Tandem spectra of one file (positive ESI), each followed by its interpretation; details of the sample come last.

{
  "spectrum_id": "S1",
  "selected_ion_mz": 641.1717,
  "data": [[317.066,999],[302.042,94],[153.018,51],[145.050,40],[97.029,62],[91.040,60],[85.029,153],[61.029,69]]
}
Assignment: C28H33O17+; most likely C28H32O17 as [M+H]+. No structure assigned. Likely class: Flavonoids. Confidence 0.98. Energy setting: 27.5.
Ranked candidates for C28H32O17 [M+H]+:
- Isorhamnetin 3-gentiobioside, COc1cc(-c2oc3cc(O)cc(O)c3c(=O)c2OC2OC(COC3OC(CO)C(O)C(O)C3O)C(O)C(O)C2O)ccc1O (30%)
- Isorhamnetin 3-sophoroside, COc1cc(-c2oc3cc(O)cc(O)c3c(=O)c2OC2OC(CO)C(O)C(O)C2OC2OC(CO)C(O)C(O)C2O)ccc1O (9%)
- RH-Mpap, COc1cc(O)c2c(=O)c(OC3OC(CO)C(O)C(O)C3OC3OC(CO)C(O)C(O)C3O)c(-c3ccc(O)c(O)c3)oc2c1 (3%)
- none of these (58%)
Peak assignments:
- 61.029 = C2H5O2+
- 85.029 = C4H5O2+
- 91.040 = C3H7O3+
- 97.029 = C5H5O2+
- 145.050 = C6H9O4+
- 153.018 = C7H5O4+
- 317.066 = C16H13O7+

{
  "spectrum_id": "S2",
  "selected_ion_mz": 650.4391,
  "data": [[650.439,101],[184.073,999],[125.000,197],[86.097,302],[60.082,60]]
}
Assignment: Likely the lipid PC 25:1;O (C33H65NO9P, [M]+). Confidence 0.70. Energy setting: 27.5.
Peak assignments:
- 60.082 = C3H10N+
- 86.097 = C5H12N+
- 125.000 = C2H6O4P+
- 184.073 = C5H15NO4P+
- 650.439 = C33H65NO9P+ (precursor)

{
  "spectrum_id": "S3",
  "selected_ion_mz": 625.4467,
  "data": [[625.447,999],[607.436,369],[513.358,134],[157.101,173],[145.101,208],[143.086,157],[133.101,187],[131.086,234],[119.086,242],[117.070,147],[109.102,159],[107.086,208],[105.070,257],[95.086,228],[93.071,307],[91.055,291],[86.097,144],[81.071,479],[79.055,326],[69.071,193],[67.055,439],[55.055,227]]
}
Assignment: Neutral losses: H2O to 607.436. Small ions: 157.101 C12H13+, 145.101 C11H13+, 143.086 C11H11+, 133.101 C10H13+, 131.086 C10H11+, 119.086 C9H11+, 117.070 C9H9+, 109.102 C8H13+, 107.086 C8H11+, 105.070 C8H9+, 95.086 C7H11+, 93.071 C7H9+, 91.055 C7H7+, 86.097 C5H12N+, 81.071 C6H9+. Energy setting: 27.5.

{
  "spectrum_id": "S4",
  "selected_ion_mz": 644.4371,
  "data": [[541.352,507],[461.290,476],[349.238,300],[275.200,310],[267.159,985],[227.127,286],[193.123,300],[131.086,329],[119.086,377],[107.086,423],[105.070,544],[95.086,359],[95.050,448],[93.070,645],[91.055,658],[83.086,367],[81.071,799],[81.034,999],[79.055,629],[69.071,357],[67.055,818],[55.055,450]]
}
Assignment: Small ions: 131.086 C10H11+, 119.086 C9H11+, 107.086 C8H11+, 105.070 C8H9+, 95.086 C7H11+, 95.050 C6H7O+, 93.070 C7H9+, 91.055 C7H7+, 83.086 C6H11+, 81.071 C6H9+, 81.034 C5H5O+, 79.055 C6H7+. Energy setting: 27.5.

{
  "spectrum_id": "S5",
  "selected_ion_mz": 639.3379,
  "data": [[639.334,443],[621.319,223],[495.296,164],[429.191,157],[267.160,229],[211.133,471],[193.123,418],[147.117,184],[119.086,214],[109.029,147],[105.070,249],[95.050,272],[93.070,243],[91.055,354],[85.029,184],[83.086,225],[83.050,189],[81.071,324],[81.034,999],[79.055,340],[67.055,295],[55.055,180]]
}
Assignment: Best ion formula, uncertain: C33H51O12+. Confidence 0.81. Energy setting: 27.5.
Peak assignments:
- 55.055 = C4H7+
- 67.055 = C5H7+
- 79.055 = C6H7+
- 81.034 = C5H5O+
- 81.071 = C6H9+
- 83.050 = C5H7O+
- 83.086 = C6H11+
- 85.029 = C4H5O2+
- 91.055 = C7H7+
- 93.070 = C7H9+
- 95.050 = C6H7O+
- 105.070 = C8H9+
- 109.029 = C6H5O2+
- 119.086 = C9H11+
- 147.117 = C11H15+
- 193.123 = C12H17O2+
- 211.133 = C12H19O3+
- 267.160 = C15H23O4+
- 495.296 = C27H43O8+
- 639.334 = C33H51O12+ (precursor)

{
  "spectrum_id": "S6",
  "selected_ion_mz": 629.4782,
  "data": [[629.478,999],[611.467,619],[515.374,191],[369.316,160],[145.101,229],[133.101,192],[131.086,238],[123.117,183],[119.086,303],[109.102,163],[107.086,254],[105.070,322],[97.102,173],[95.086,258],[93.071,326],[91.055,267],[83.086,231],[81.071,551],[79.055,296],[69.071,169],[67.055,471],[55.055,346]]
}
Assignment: Small ions: 145.101 C11H13+, 133.101 C10H13+, 131.086 C10H11+, 123.117 C9H15+, 119.086 C9H11+, 109.102 C8H13+, 107.086 C8H11+, 105.070 C8H9+, 97.102 C7H13+, 95.086 C7H11+, 93.071 C7H9+, 91.055 C7H7+, 83.086 C6H11+, 81.071 C6H9+, 79.055 C6H7+. Energy setting: 27.5.

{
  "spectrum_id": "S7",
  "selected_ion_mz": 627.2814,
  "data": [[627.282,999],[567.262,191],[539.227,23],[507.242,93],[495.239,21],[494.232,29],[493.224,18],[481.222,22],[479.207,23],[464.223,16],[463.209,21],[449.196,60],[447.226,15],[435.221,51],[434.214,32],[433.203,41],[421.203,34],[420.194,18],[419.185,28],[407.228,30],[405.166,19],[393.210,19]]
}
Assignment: C35H39N4O7+; most likely C35H38N4O7 as [M+H]+. No structure assigned. Likely class: Tetrapyrroles and derivatives. Confidence 0.81. Energy setting: 27.5.
Ranked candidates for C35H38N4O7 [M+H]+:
- CCC1c2cc3[nH]c4c(c3C)C(=O)C(O)(C(=O)OC)c4c3nc(cc4[nH]c(cc(n2)C1C)c(C(C)=O)c4C)C(C)C3CCC(=O)O (29%)
- CC(=O)c1c(C)c2[nH]c1=Cc1[nH]c(c(CCC(=O)O)c1C)C=c1[nH]c(c(CCC(=O)O)c1C)=Cc1[nH]c(c(C)c1CCC(=O)O)C=2 (in silico) (3%)
- none of these (68%)
Peak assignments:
- 419.185 = C24H25N3O4+•
- 420.194 = C24H26N3O4+
- 434.214 = C30H28NO2+
- 447.226 = C22H31N4O6+
- 464.223 = C31H30NO3+
- 479.207 = C28H31O7+
- 481.222 = C28H33O7+
- 495.239 = C29H35O7+
- 567.262 = C33H35N4O5+
- 627.282 = C35H39N4O7+ (precursor)

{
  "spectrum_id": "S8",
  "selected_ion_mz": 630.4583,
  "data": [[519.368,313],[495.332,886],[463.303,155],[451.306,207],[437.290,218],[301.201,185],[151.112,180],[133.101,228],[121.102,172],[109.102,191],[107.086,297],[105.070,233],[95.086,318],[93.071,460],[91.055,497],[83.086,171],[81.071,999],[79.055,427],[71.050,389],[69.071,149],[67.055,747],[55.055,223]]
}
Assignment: Best ion formula, uncertain: C34H64NO9+. Confidence 0.63. Energy setting: 27.5.
Peak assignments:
- 55.055 = C4H7+
- 67.055 = C5H7+
- 69.071 = C5H9+
- 71.050 = C4H7O+
- 79.055 = C6H7+
- 81.071 = C6H9+
- 83.086 = C6H11+
- 91.055 = C7H7+
- 93.071 = C7H9+
- 95.086 = C7H11+
- 105.070 = C8H9+
- 107.086 = C8H11+
- 109.102 = C8H13+
- 121.102 = C9H13+
- 133.101 = C10H13+
- 151.112 = C10H15O+
- 301.201 = C16H29O5+
- 519.368 = C31H51O6+

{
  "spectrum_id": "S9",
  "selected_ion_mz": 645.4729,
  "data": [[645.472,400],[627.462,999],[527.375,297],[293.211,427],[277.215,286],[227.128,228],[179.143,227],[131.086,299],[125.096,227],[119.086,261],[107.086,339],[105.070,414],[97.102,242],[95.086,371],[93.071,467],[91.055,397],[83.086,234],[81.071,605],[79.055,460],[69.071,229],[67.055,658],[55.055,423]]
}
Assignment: Best ion formula, uncertain: C39H65O7+. Confidence 0.55. Energy setting: 27.5.
Peak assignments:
- 55.055 = C4H7+
- 67.055 = C5H7+
- 69.071 = C5H9+
- 79.055 = C6H7+
- 81.071 = C6H9+
- 83.086 = C6H11+
- 91.055 = C7H7+
- 93.071 = C7H9+
- 95.086 = C7H11+
- 97.102 = C7H13+
- 105.070 = C8H9+
- 107.086 = C8H11+
- 119.086 = C9H11+
- 125.096 = C8H13O+
- 131.086 = C10H11+
- 179.143 = C12H19O+
- 227.128 = C12H19O4+
- 293.211 = C18H29O3+
- 527.375 = C33H51O5+
- 627.462 = C39H63O6+
- 645.472 = C39H65O7+ (precursor)

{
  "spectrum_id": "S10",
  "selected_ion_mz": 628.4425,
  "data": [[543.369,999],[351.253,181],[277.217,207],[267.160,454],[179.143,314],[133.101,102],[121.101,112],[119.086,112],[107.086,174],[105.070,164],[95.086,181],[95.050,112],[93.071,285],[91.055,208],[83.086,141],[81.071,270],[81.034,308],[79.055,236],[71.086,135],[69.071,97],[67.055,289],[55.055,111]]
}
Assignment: Best ion formula, uncertain: C34H62NO9+. Confidence 0.63. Energy setting: 27.5.
Peak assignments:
- 55.055 = C4H7+
- 67.055 = C5H7+
- 69.071 = C5H9+
- 71.086 = C5H11+
- 79.055 = C6H7+
- 81.034 = C5H5O+
- 81.071 = C6H9+
- 83.086 = C6H11+
- 91.055 = C7H7+
- 93.071 = C7H9+
- 95.050 = C6H7O+
- 95.086 = C7H11+
- 105.070 = C8H9+
- 107.086 = C8H11+
- 119.086 = C9H11+
- 121.101 = C9H13+
- 133.101 = C10H13+
- 179.143 = C12H19O+
- 267.160 = C15H23O4+
- 277.217 = C18H29O2+
- 351.253 = C21H35O4+
- 543.369 = C33H51O6+

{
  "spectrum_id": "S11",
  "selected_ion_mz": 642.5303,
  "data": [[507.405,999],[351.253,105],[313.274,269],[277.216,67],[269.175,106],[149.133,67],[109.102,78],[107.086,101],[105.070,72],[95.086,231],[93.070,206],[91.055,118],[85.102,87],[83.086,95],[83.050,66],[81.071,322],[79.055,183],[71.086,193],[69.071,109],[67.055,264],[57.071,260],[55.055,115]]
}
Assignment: Tentative formulas, best first: C37H72NO7+ (62% of fragment height). Assuming C37H72NO7+: fragment formulas: 351.253 C21H35O4+, 313.274 C19H37O3+, 277.216 C18H29O2+, 269.175 C15H25O4+, 149.133 C11H17+, 109.102 C8H13+, 107.086 C8H11+, 105.070 C8H9+, 95.086 C7H11+, 93.070 C7H9+, 91.055 C7H7+, 85.102 C6H13+, 83.086 C6H11+, 83.050 C5H7O+, 81.071 C6H9+, 79.055 C6H7+, 71.086 C5H11+, 69.071 C5H9+, 67.055 C5H7+, 57.071 C4H9+, 55.055 C4H7+. Energy setting: 27.5.

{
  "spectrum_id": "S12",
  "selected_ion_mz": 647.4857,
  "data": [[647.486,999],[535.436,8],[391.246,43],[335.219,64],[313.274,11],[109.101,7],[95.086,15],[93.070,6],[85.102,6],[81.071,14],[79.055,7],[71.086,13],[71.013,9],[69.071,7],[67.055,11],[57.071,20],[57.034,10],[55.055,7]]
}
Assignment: Best ion formula, uncertain: C37H68NaO7+. Confidence 0.82. Energy setting: 27.5.
Peak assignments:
- 55.055 = C4H7+
- 57.034 = C3H5O+
- 57.071 = C4H9+
- 67.055 = C5H7+
- 69.071 = C5H9+
- 71.013 = C3H3O2+
- 71.086 = C5H11+
- 79.055 = C6H7+
- 81.071 = C6H9+
- 85.102 = C6H13+
- 93.070 = C7H9+
- 95.086 = C7H11+
- 109.101 = C8H13+
- 313.274 = C19H37O3+
- 391.246 = C21H36NaO5+
- 647.486 = C37H68NaO7+ (precursor)

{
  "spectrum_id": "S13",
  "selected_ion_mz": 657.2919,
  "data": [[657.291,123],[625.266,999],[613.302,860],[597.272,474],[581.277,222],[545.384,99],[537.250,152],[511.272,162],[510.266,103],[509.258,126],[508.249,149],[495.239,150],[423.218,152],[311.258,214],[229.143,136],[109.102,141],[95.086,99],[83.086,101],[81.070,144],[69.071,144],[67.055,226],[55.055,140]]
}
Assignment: C36H41N4O8+; most likely C36H40N4O8 as [M+H]+. No structure assigned. Likely class: Tetrapyrroles and derivatives. Confidence 0.76. Energy setting: 27.5.
Peak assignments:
- 55.055 = C4H7+
- 67.055 = C5H7+
- 69.071 = C5H9+
- 81.070 = C6H9+
- 83.086 = C6H11+
- 95.086 = C7H11+
- 109.102 = C8H13+
- 229.143 = C12H21O4+
- 508.249 = C33H34NO4+
- 510.266 = C33H36NO4+
- 581.277 = C34H37N4O5+
- 597.272 = C34H37N4O6+
- 613.302 = C35H41N4O6+
- 625.266 = C35H37N4O7+
- 657.291 = C36H41N4O8+ (precursor)

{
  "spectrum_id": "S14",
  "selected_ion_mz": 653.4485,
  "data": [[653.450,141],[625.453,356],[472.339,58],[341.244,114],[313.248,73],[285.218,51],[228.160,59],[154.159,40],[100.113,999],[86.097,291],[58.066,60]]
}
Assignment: Tentatively Sporidesmolide II, CCC(C)C1N=C(O)C(C(C)C)OC(=O)C(CC(C)C)N(C)C(=O)C(C(C)C)N=C(O)C(C(C)C)OC(=O)C(CC(C)C)N=C1O or a related isomer (C34H60N4O8, [M+H]+). Likely class: Peptidomimetics. Confidence 0.61. Energy setting: 27.5.
Ranked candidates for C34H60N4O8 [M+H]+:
- Sporidesmolide II, CCC(C)C1N=C(O)C(C(C)C)OC(=O)C(CC(C)C)N(C)C(=O)C(C(C)C)N=C(O)C(C(C)C)OC(=O)C(CC(C)C)N=C1O (61%)
- CC(C)CC1NC(=O)C(C(C)C)NC(=O)C(C(C)C)OC(=O)C(CC(C)C)N(C)C(=O)C(C(C)C)NC(=O)C(CC(C)C)OC1=O (8%)
- none of these (31%)
Peak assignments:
- 58.066 = C3H8N+
- 86.097 = C5H12N+
- 100.113 = C6H14N+
- 154.159 = C10H20N+
- 228.160 = C12H22NO3+
- 285.218 = C15H29N2O3+
- 313.248 = C17H33N2O3+
- 341.244 = C18H33N2O4+
- 472.339 = C24H46N3O6+
- 625.453 = C33H61N4O7+
- 653.450 = C34H61N4O8+ (precursor)

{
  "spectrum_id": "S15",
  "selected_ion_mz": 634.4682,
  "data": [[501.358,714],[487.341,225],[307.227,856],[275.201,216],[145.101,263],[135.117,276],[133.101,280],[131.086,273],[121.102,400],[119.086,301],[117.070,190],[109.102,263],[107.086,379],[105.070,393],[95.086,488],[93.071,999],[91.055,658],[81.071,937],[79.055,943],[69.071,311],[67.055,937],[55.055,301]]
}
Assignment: Best ion formula, uncertain: C37H64NO7+. Energy setting: 27.5.
Peak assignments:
- 55.055 = C4H7+
- 67.055 = C5H7+
- 69.071 = C5H9+
- 79.055 = C6H7+
- 81.071 = C6H9+
- 91.055 = C7H7+
- 93.071 = C7H9+
- 95.086 = C7H11+
- 105.070 = C8H9+
- 107.086 = C8H11+
- 109.102 = C8H13+
- 117.070 = C9H9+
- 119.086 = C9H11+
- 121.102 = C9H13+
- 131.086 = C10H11+
- 133.101 = C10H13+
- 135.117 = C10H15+
- 145.101 = C11H13+
- 275.201 = C18H27O2+
- 307.227 = C19H31O3+
- 501.358 = C31H49O5+

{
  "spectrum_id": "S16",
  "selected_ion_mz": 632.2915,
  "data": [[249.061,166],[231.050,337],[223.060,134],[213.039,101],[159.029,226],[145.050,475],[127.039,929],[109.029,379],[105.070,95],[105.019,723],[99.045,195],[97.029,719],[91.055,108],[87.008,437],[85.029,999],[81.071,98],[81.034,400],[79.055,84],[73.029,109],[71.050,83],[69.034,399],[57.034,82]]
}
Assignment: Tentative formulas, best first: C29H46NO14+ (88% of fragment height). If right, neutral C29H42O14, [M+NH4]+. Assuming C29H46NO14+: fragments: 249.061 C9H13O8+, 231.050 C9H11O7+, 223.060 C11H11O5+, 213.039 C9H9O6+, 159.029 C6H7O5+, 145.050 C6H9O4+, 127.039 C6H7O3+, 109.029 C6H5O2+, 105.070 C8H9+, 105.019 C3H5O4+, 99.045 C5H7O2+, 97.029 C5H5O2+, 91.055 C7H7+, 87.008 C3H3O3+, 85.029 C4H5O2+, 81.071 C6H9+, 81.034 C5H5O+, 79.055 C6H7+, 73.029 C3H5O2+, 71.050 C4H7O+, 69.034 C4H5O+, 57.034 C3H5O+. Energy setting: 27.5.

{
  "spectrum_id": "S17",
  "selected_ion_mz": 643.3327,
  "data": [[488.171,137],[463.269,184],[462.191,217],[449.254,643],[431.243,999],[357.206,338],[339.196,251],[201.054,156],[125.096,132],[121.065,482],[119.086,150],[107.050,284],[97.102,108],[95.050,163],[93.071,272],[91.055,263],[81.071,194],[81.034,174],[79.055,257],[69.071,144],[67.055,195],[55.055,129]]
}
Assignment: Best ion formula, uncertain: C32H51O13+. Confidence 0.87. Energy setting: 27.5.
Peak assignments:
- 55.055 = C4H7+
- 67.055 = C5H7+
- 69.071 = C5H9+
- 79.055 = C6H7+
- 81.034 = C5H5O+
- 81.071 = C6H9+
- 91.055 = C7H7+
- 93.071 = C7H9+
- 95.050 = C6H7O+
- 97.102 = C7H13+
- 107.050 = C7H7O+
- 119.086 = C9H11+
- 121.065 = C8H9O+
- 125.096 = C8H13O+
- 201.054 = C12H9O3+
- 339.196 = C22H27O3+
- 357.206 = C22H29O4+
- 431.243 = C25H35O6+
- 449.254 = C25H37O7+
- 463.269 = C26H39O7+

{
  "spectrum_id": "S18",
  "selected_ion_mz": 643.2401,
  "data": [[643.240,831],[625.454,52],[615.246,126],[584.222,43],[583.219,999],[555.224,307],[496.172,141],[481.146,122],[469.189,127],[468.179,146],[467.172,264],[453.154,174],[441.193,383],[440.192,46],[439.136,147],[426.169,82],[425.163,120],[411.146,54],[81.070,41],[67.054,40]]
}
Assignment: Best ion formula, uncertain: C34H35N4O9+. Confidence 0.81. Energy setting: 27.5.
Peak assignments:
- 67.054 = C5H7+
- 81.070 = C6H9+
- 425.163 = C25H21N4O3+
- 469.189 = C27H25N4O4+
- 496.172 = C25H26N3O8+
- 555.224 = C31H31N4O6+
- 583.219 = C32H31N4O7+
- 615.246 = C33H35N4O8+
- 643.240 = C34H35N4O9+ (precursor)

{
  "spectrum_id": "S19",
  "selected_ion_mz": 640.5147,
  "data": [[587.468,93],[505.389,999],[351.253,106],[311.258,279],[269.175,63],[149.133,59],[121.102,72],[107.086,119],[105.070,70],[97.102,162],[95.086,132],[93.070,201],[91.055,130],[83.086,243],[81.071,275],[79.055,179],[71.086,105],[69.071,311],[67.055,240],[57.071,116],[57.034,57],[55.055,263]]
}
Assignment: Small ions: 149.133 C11H17+, 121.102 C9H13+, 107.086 C8H11+, 105.070 C8H9+, 97.102 C7H13+, 95.086 C7H11+, 93.070 C7H9+, 91.055 C7H7+, 83.086 C6H11+, 81.071 C6H9+, 79.055 C6H7+. Energy setting: 27.5.

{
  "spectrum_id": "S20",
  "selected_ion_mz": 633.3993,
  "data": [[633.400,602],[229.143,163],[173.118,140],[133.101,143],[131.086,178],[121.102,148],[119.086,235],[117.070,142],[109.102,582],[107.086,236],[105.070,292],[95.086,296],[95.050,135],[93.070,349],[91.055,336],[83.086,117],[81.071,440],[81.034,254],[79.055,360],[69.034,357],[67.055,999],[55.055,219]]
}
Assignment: Small ions: 173.118 C9H17O3+, 133.101 C10H13+, 131.086 C10H11+, 121.102 C9H13+, 119.086 C9H11+, 117.070 C9H9+, 109.102 C8H13+, 107.086 C8H11+, 105.070 C8H9+, 95.086 C7H11+, 95.050 C6H7O+, 93.070 C7H9+, 91.055 C7H7+, 83.086 C6H11+, 81.071 C6H9+, 81.034 C5H5O+, 79.055 C6H7+. Energy setting: 27.5.

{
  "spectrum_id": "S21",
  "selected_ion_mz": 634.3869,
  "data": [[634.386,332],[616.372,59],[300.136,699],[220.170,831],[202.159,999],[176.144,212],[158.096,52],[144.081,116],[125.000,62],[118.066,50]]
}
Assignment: Tentative formulas, best first: C35H57NO7P+ (88% of fragment height). If right, neutral C35H56NO7P, [M+H]+. Assuming C35H57NO7P+: fragment formulas: 300.136 C14H23NO4P+, 220.170 C14H22NO+, 202.159 C14H20N+, 176.144 C12H18N+, 158.096 C11H12N+, 144.081 C10H10N+, 125.000 C2H6O4P+, 118.066 C8H8N+. Energy setting: 27.5.

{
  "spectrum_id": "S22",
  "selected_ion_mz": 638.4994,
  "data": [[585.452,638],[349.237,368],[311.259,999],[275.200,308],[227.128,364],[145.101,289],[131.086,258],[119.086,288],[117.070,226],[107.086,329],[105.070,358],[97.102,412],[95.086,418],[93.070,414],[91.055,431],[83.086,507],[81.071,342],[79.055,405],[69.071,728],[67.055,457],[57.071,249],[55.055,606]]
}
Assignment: Best ion formula, uncertain: C37H68NO7+. Energy setting: 27.5.
Peak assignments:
- 55.055 = C4H7+
- 57.071 = C4H9+
- 67.055 = C5H7+
- 69.071 = C5H9+
- 79.055 = C6H7+
- 81.071 = C6H9+
- 83.086 = C6H11+
- 91.055 = C7H7+
- 93.070 = C7H9+
- 95.086 = C7H11+
- 97.102 = C7H13+
- 105.070 = C8H9+
- 107.086 = C8H11+
- 117.070 = C9H9+
- 119.086 = C9H11+
- 131.086 = C10H11+
- 145.101 = C11H13+
- 227.128 = C12H19O4+
- 311.259 = C19H35O3+
- 585.452 = C37H61O5+

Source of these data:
Source given for the study: Solanum nigrum
Instrument: Q Exactive
Dataset: Reference metabolome of Solanum nigrum, several tissues, redundant spectra removed
